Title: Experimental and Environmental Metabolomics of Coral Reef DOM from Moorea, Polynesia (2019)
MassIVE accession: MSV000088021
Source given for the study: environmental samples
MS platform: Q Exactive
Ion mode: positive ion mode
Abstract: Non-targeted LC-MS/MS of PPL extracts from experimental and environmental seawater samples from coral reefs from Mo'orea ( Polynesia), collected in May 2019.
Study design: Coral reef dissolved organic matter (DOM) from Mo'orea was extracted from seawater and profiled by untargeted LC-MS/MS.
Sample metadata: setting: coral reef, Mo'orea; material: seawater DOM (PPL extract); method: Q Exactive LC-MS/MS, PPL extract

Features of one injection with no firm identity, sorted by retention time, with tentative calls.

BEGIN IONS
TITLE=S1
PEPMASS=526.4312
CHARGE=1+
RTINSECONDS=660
83.0858 6 C6H11+
85.1014 49 C6H13+
87.0442 7 C4H7O2+
87.0806 3
89.0598 100
97.1012 2
99.1169 4 C7H15+
103.0753 2
107.0703 2
117.0911 5 C6H13O2+
131.1068 18 C7H15O2+
133.0860 11
141.1639 6 C10H21+
147.1018 3
175.1331 3
177.1123 7
185.1902 5 C12H25O+
229.2165 31 C14H29O2+
273.2426 11 C16H33O3+
287.2583 7 C17H35O3+
327.2017 3
509.4048 4 C27H57O8+ (loss of NH3)
END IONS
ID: Tentatively CCCCCCCCCCOCCOCCOCCOCCOCCOCCOCCOC(C)C or a related isomer (C27H56O8, [M+NH4]+).
Structure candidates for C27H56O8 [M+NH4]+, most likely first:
- CCCCCCCCCCOCCOCCOCCOCCOCCOCCOCCOC(C)C: 13%
- none of these: 87%

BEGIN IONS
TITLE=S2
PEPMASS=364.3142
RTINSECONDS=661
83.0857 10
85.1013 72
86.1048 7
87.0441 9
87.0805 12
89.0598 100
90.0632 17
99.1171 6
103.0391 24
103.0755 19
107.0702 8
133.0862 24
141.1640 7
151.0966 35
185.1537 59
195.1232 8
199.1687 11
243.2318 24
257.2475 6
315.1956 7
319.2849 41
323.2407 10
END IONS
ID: Tentatively 3,6,9,12-Tetraoxatetracosan-1-ol, CCCCCCCCCCCCOCCOCCOCCOCCO or a related isomer (C20H42O5, [M+H]+). The selected precursor is its M+1 isotope peak.

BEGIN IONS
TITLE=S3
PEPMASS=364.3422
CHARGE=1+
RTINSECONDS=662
81.0702 11 C6H9+
83.0858 9 C6H11+
85.1014 67 C6H13+
86.1046 10
87.0443 14 C4H7O2+
87.0806 11 C5H11O+
89.0598 100
90.0631 17
95.0857 7 C7H11+
103.0389 21 C4H7O3+
103.0756 17 C5H11O2+
107.0704 12 C4H11O3+
131.1068 6 C7H15O2+
133.0861 19
151.0967 31 C6H15O4+
185.1538 73 C11H21O2+
199.1694 84 C12H23O2+
243.2324 16
315.1956 6
319.2852 22 C18H39O4+ (loss of C2H7N)
323.2416 12
346.2493 8
END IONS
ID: Tentatively 2-[2-(2-tetradecoxyethoxy)ethoxy]ethanol, CCCCCCCCCCCCCCOCCOCCOCCO or a related isomer (C20H42O4, [M+NH4]+).
Structure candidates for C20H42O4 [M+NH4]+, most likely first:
- 2-[2-(2-tetradecoxyethoxy)ethoxy]ethanol, CCCCCCCCCCCCCCOCCOCCOCCO: 22%
- none of these: 78%

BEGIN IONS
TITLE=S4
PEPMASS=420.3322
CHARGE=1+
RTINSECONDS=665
94.0652 5
95.0856 2
103.0754 13 C5H11O2+
109.1013 8 C8H13+
111.1169 5 C8H15+
127.1118 6 C8H15O+
129.1275 5 C8H17O+
173.1174 2
183.1381 16 C11H19O2+
199.1330 100 C11H19O3+
220.1697 4 C14H22NO+
259.1907 9 C14H27O4+
275.1854 3
277.2011 4
283.2271 3
285.2062 29
327.2533 16 C19H35O4+ (loss of C3H11NO2)
END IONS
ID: Tentatively Bis(2-butoxyethyl) decanedioate, CCCCOCCOC(=O)CCCCCCCCC(=O)OCCOCCCC or a related isomer (C22H42O6, [M+NH4]+).

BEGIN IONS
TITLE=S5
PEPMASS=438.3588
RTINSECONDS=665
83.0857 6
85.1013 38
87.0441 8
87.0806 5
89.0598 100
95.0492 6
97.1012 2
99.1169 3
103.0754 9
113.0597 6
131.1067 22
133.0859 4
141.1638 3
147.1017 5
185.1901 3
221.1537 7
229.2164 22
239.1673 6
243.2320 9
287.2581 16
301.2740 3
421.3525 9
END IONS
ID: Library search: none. Ranked ion formulas (unconfirmed): C26H48NO4+ (95% of fragment height). If C26H48NO4+: fragments: 287.2581 C17H35O3+, 243.2320 C15H31O2+, 229.2164 C14H29O2+, 221.1537 C14H21O2+, 147.1017 C7H15O3+, 131.1067 C7H15O2+, 113.0597 C6H9O2+, 103.0754 C5H11O2+, 95.0492 C6H7O+, 87.0806 C5H11O+, 87.0441 C4H7O2+, 85.1013 C6H13+, 83.0857 C6H11+.

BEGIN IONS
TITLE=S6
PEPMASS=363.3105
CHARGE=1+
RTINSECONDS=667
81.0704 5 C6H9+
82.0653 11
83.0495 5 C5H7O+
83.0859 6 C6H11+
85.1013 38 C6H13+
87.0442 5 C4H7O2+
89.0599 100
93.0700 4 C7H9+
95.0859 5 C7H11+
100.0759 7
103.0756 5 C5H11O2+
107.0703 6 C4H11O3+
107.0858 6 C8H11+
117.0703 6 C9H9+
119.0856 5 C9H11+
121.1017 5 C9H13+
131.1070 10 C7H15O2+
133.0861 13
135.0807 5 C9H11O+
159.1172 4 C12H15+
195.1227 9 C8H19O5+
229.2173 5 C14H29O2+
END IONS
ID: Tentatively 3,6,9,12-Tetraoxatetracosan-1-ol, CCCCCCCCCCCCOCCOCCOCCOCCO or a related isomer (C20H42O5, [M+H]+). Likely class: Organooxygen compounds.
Structure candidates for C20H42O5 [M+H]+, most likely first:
- 3,6,9,12-Tetraoxatetracosan-1-ol, CCCCCCCCCCCCOCCOCCOCCOCCO: 29%
- 2-[2-[2-[2-(3-methylundecoxy)ethoxy]ethoxy]ethoxy]ethanol, CCCCCCCCC(C)CCOCCOCCOCCOCCO: 3%
- none of these: 68%

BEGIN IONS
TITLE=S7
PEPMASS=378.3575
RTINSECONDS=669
83.0857 7 C6H11+
85.1014 74 C6H13+
86.1046 30
87.0443 10 C4H7O2+
87.0806 9 C5H11O+
89.0598 100
90.0632 18
97.1013 12 C7H13+
98.1045 5
99.1170 7 C7H15+
103.0755 15 C5H11O2+
104.0789 6
107.0704 5 C4H11O3+
111.1170 7 C8H15+
112.1204 4
117.0910 7 C6H13O2+
129.0185 4
133.0861 24
134.0894 10
151.0966 19 C6H15O4+
195.1228 4
255.2321 17
END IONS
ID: Tentatively 2-[2-(2-pentadecoxyethoxy)ethoxy]ethanol, CCCCCCCCCCCCCCCOCCOCCOCCO or a related isomer (C21H44O4, [M+NH4]+).
Structure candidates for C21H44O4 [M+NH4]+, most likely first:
- 2-[2-(2-pentadecoxyethoxy)ethoxy]ethanol, CCCCCCCCCCCCCCCOCCOCCOCCO: 28%
- none of these: 72%

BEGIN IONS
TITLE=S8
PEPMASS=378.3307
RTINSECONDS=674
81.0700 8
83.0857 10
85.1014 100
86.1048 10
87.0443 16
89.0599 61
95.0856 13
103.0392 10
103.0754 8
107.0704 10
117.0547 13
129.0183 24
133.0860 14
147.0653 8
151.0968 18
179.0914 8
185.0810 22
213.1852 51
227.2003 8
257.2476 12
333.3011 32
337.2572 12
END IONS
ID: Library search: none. No formula scored well. Low-mass fragments fit 151.0968 C6H15O4+, 147.0653 C6H11O4+, 133.0860 C6H13O3+, 129.0183 C5H5O4+, 117.0547 C5H9O3+, 107.0704 C4H11O3+, 103.0754 C5H11O2+, 103.0392 C4H7O3+, 95.0856 C7H11+, 89.0599 C4H9O2+, 87.0443 C4H7O2+, 85.1014 C6H13+, 83.0857 C6H11+, 81.0700 C6H9+. Commonly read as 89.0599 (polyethylene glycol unit), though other structures fit.
